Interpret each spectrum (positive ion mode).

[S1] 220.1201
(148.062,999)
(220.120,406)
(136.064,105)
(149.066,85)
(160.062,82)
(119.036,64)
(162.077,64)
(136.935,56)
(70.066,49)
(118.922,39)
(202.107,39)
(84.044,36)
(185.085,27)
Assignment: [M+H]+ of C10H13N5O, probably Zeatin, CC(=CCNc1nc[nH]c2ncnc1-2)CO. Likely class: Imidazopyrimidines. RT = 0.4 min.
Chance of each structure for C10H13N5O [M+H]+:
  83% Zeatin, CC(=CCNc1nc[nH]c2ncnc1-2)CO
  5% 3-ethyl-1-(7H-purin-6-yl)azetidin-3-ol, CCC1(O)CN(c2ncnc3nc[nH]c23)C1
  12% not listed
Fragment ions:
  70.066 C4H8N+
  119.036 C5H3N4+
  136.064 C7H8N2O+•
  148.062 C6H6N5+ (C4H8O lost)
  160.062 C7H6N5+ (C3H8O lost)
  220.120 C10H14N5O+ (precursor)

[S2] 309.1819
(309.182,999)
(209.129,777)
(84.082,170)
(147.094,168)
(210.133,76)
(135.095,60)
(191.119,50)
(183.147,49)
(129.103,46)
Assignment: Low-mass fragments fit 129.103 C6H13N2O+. Ranked ion formulas (unconfirmed): C16H25N2O4+ (score 0.26, explains 46%). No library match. RT = 2.6 min

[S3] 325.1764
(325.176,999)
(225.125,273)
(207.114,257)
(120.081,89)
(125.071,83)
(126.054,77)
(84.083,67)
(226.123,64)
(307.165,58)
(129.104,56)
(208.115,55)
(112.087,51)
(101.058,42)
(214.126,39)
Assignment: Best ion formula, uncertain: C16H25N2O5+. This scan alone may not settle the call. RT = 2.7 min

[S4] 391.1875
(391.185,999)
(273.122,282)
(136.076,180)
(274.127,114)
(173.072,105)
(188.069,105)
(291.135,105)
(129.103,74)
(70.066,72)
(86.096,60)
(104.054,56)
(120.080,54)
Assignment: Low-mass fragments fit 129.103 C6H13N2O+, 70.066 C4H8N+. No confident formula. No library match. RT = 2.9 min

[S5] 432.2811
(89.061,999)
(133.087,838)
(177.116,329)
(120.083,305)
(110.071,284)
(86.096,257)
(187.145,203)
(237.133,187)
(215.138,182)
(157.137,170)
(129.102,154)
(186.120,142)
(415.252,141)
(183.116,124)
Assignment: Best ion formula, uncertain: C18H42NO10+. This scan alone may not settle the call. RT = 2.9 min

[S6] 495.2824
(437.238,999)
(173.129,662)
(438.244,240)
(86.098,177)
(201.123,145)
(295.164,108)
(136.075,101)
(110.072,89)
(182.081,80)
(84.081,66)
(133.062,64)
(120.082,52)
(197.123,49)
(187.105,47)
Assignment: The ion is C24H39N4O7+. This scan alone may not settle the call. RT = 3.1 min

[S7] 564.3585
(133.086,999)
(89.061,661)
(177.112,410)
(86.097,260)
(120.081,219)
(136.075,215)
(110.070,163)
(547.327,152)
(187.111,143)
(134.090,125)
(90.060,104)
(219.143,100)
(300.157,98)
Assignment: The ion is C24H54NO13+. This scan alone may not settle the call. RT = 3.3 min.
Fragment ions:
  89.061 C4H9O2+
  133.086 C6H13O3+

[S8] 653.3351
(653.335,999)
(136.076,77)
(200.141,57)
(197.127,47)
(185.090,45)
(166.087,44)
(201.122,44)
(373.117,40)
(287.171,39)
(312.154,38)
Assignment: Best ion formula, uncertain: C28H54NaO15+. This ion alone may not settle the call. RT = 3.3 min

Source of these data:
Organism: Homo sapiens
Acquired on: maXis
Preparation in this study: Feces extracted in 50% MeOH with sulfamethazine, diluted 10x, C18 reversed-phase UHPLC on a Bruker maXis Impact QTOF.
Sample metadata: method: C18 RP-UHPLC, Bruker maXis Impact; clinical group: HIV infection with opioid and methamphetamine addiction; extract: 50% methanol; material: feces; treatment: with buffer
Dataset: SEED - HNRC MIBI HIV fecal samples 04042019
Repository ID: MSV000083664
